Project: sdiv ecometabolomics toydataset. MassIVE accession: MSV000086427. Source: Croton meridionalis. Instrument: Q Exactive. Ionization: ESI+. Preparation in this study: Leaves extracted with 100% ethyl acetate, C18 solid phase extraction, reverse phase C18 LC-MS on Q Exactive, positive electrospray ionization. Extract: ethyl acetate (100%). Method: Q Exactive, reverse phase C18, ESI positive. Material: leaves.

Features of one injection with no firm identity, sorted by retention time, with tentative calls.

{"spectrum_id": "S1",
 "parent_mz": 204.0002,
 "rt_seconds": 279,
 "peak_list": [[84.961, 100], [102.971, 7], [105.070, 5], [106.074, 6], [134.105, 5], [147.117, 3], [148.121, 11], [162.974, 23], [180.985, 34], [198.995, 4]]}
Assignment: Reads as inorganic or metal-containing ion. Estimated probability 0.80.

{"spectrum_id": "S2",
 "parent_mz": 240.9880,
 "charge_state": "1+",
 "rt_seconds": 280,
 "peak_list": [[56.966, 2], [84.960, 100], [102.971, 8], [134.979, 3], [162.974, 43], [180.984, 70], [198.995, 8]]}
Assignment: Reads as inorganic or metal-containing ion. Estimated probability 0.80.

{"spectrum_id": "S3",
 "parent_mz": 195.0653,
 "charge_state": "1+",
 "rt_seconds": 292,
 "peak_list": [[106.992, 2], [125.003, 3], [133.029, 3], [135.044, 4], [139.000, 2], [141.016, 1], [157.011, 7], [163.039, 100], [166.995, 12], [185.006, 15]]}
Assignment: Likely Dimethyl phthalate, COC(=O)c1ccccc1C(=O)OC (C10H10O4, [M+H]+). Estimated probability 0.72.
Structure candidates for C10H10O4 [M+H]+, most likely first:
Dimethyl phthalate, COC(=O)c1ccccc1C(=O)OC: 0.72
not listed: 0.28
Fragment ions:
163.039 C9H7O3+

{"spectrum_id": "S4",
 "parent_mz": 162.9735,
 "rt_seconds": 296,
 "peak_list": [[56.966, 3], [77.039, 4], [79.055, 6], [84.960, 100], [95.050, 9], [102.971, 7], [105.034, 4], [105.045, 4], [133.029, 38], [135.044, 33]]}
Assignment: Reads as calcium adduct ion (CaC3H7O3S+). Estimated probability 0.60.

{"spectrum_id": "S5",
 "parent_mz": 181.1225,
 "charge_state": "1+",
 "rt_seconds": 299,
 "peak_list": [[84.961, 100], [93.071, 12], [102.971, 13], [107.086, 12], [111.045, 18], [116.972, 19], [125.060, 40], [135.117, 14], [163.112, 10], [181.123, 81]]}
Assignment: Composition C11H17O2+; not identified further.

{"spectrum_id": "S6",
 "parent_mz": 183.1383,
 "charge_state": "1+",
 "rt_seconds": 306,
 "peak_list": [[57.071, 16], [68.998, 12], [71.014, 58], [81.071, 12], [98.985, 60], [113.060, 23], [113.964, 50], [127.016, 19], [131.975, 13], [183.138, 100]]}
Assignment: Ion C11H19O2+, likely [M+H]+ of C11H18O2; structure open.

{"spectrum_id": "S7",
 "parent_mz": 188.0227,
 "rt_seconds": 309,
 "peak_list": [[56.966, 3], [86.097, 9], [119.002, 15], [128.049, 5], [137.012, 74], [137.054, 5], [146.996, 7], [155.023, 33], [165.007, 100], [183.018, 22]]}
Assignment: Reads as calcium adduct ion (CaC5H10NO4+). Estimated probability 0.95.

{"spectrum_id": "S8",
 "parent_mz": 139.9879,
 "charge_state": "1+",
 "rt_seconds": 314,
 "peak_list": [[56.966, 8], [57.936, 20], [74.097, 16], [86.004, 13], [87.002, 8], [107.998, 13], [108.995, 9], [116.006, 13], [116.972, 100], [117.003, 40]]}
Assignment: Reads as inorganic or metal-containing ion. A better scan would help confirm this. Estimated probability 0.78.
